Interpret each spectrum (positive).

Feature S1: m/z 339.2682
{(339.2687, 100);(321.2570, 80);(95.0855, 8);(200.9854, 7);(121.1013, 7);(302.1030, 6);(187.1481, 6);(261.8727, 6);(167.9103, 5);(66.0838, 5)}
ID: Ion formula probably C24H35O+. It comes off at 306 s.
Ranked candidates for C24H34O [M+H]+: CC#CC(C)C1CCC2=C3C=CC4CC(O)CCC4(C)C3CCC21C (0.09) | C=CC(=CC(=CCC)C(C)O)CC(C)CC1=CC2=CC=CCC2CC1 (0.04) | CC1(C)C=CC(C)(C)C=C2C(=C1)CCC1C2CCC2(C)C(=O)CCC12 (0.04) | C=C1CCC2(CCC3C4C=CC5=CC(C)CCC5(C)C4CCC32C)O1 (0.03) | none of these (0.80)
Peak formulas, by exact mass: m/z 95.0855 C7H11+ | m/z 121.1013 C9H13+ | m/z 187.1481 C14H19+ | m/z 321.2570 C24H33+ loss of H2O | m/z 339.2687 C24H35O+ precursor

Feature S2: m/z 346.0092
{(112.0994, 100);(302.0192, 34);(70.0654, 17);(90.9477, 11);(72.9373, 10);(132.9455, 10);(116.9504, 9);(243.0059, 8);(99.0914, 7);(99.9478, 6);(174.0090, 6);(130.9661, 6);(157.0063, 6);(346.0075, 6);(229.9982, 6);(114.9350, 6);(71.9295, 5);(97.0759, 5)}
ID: Probably not a sample metabolite as such: iron adduct ion, FeC10H14N2O8+. It comes off at 306 s.

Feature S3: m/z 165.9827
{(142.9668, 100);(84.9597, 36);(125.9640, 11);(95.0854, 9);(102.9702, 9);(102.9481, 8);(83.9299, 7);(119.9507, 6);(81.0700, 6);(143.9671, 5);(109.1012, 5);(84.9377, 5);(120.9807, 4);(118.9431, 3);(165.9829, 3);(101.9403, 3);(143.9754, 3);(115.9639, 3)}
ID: Reads as inorganic or metal-containing ion. A better scan would help confirm this. It comes off at 307 s.

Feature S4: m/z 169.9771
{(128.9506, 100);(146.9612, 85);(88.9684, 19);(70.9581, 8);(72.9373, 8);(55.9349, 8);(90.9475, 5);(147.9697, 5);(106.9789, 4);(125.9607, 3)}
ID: Reads as inorganic or metal-containing ion. It comes off at 307 s.

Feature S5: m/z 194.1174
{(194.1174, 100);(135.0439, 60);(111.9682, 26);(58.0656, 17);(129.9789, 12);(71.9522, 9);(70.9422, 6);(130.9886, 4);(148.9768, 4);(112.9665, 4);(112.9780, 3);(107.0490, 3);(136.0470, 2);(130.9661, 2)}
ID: Tentatively (4-carboxyphenyl)methyl-trimethylazanium, C[N+](C)(C)Cc1ccc(C(=O)O)cc1 (C11H16NO2, [M]+). It comes off at 311 s.
Ranked candidates for C11H16NO2 [M]+: (4-carboxyphenyl)methyl-trimethylazanium, C[N+](C)(C)Cc1ccc(C(=O)O)cc1 (0.53) | none of these (0.47)
Peak formulas, by exact mass: m/z 58.0656 C3H8N+ | m/z 107.0490 C7H7O+ loss of C4H9NO | m/z 135.0439 C8H7O2+ loss of C3H9N | m/z 194.1174 C11H16NO2+ precursor

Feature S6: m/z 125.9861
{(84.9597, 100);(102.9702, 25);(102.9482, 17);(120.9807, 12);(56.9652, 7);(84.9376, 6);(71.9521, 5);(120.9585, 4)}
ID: Reads as inorganic or metal-containing ion. It comes off at 313 s.

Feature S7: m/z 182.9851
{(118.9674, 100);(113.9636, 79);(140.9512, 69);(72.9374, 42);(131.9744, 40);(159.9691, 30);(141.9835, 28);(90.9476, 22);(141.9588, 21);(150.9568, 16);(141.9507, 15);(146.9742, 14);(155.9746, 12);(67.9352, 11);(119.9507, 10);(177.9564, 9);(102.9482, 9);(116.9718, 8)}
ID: Reads as inorganic or metal-containing ion. It comes off at 316 s.

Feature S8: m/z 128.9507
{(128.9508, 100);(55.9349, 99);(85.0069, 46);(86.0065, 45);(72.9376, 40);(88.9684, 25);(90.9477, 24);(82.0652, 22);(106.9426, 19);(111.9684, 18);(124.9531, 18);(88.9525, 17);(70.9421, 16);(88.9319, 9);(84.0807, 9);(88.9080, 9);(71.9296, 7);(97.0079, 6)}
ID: Reads as inorganic or metal-containing ion. It comes off at 317 s.

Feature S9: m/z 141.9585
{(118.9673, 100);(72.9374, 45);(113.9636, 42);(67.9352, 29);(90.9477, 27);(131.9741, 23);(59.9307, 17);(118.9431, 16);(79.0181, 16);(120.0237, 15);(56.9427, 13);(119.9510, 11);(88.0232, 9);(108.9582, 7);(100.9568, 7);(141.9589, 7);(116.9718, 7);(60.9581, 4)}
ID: Reads as inorganic or metal-containing ion. It comes off at 319 s.

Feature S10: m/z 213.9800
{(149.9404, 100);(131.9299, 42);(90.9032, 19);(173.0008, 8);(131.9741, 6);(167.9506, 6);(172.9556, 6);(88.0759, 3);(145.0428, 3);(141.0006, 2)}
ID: Reads as inorganic or metal-containing ion. It comes off at 319 s.

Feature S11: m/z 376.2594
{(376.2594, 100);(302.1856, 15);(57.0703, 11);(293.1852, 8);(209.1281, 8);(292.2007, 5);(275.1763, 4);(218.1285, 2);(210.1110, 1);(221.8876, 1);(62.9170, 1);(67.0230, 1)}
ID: Likely CC(C)(C)C(=O)Nc1cc(NC(=O)C(C)(C)C)cc(NC(=O)C(C)(C)C)c1 (C21H33N3O3, [M+H]+). It comes off at 321 s.
Ranked candidates for C21H33N3O3 [M+H]+: CC(C)(C)C(=O)Nc1cc(NC(=O)C(C)(C)C)cc(NC(=O)C(C)(C)C)c1 (0.75) | none of these (0.25)
Peak formulas, by exact mass: m/z 57.0703 C4H9+ from *C(C)(C)C | m/z 209.1281 C11H17N2O2+ | m/z 218.1285 C12H16N3O+ | m/z 275.1763 C16H23N2O2+ from *c1cc(NC(=O)C(C)(C)C)cc(NC(=O)C(C)(C)C)c1 | m/z 293.1852 C16H25N2O3+ loss of C5H9N | m/z 302.1856 C17H24N3O2+ loss of C4H10O | m/z 376.2594 C21H34N3O3+ precursor

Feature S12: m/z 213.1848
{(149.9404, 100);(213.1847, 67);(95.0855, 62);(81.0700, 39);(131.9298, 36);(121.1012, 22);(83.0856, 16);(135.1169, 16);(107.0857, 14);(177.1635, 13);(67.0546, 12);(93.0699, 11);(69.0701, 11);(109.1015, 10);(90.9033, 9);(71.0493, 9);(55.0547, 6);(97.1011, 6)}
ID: Ion C13H25O2+, likely [M+H]+ of C13H24O2; structure open. It comes off at 323 s.
Peak formulas, by exact mass: m/z 55.0547 C4H7+ | m/z 67.0546 C5H7+ | m/z 69.0701 C5H9+ | m/z 71.0493 C4H7O+ | m/z 81.0700 C6H9+ | m/z 83.0856 C6H11+ | m/z 93.0699 C7H9+ | m/z 95.0855 C7H11+ | m/z 97.1011 C7H13+ | m/z 107.0857 C8H11+ | m/z 109.1015 C8H13+ | m/z 135.1169 C10H15+ loss of C3H10O2 | m/z 177.1635 C13H21+ loss of 2 H2O | m/z 213.1847 C13H25O2+ precursor

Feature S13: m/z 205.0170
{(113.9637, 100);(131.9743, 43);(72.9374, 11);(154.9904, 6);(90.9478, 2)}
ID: Reads as inorganic or metal-containing ion. It comes off at 323 s.

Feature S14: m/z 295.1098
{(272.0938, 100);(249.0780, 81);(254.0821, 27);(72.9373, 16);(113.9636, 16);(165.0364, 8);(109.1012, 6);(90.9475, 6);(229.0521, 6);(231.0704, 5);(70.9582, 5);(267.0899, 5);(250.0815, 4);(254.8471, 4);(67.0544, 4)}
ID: Probably not a sample metabolite as such: iron adduct ion, FeC13H23N2O2+. It comes off at 326 s.

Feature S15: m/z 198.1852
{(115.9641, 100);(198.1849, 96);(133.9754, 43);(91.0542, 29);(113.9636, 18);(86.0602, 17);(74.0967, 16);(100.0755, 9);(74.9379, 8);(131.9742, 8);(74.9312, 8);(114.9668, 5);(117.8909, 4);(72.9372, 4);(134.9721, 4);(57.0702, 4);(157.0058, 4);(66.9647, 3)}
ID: Ion formula probably C12H24NO+. This spectrum alone may not be enough to confirm it. Much of the strong signal is not assigned to this ion. It comes off at 329 s.

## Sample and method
Source: Rattus norvegicus
Acquired on: Q Exactive
Preparation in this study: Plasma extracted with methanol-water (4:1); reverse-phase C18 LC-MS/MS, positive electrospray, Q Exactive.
Run details: treatment: control diet; extract: methanol-water (4:1); strain: Sprague-Dawley; material: blood plasma; latitude and longitude as deposited: 40.10 N, 102.50 W; method: C18 reverse phase, positive mode, Q Exactive; time: day 60; light cycle: circadian disruption
Data set: ONR Primary - Rat - plasma
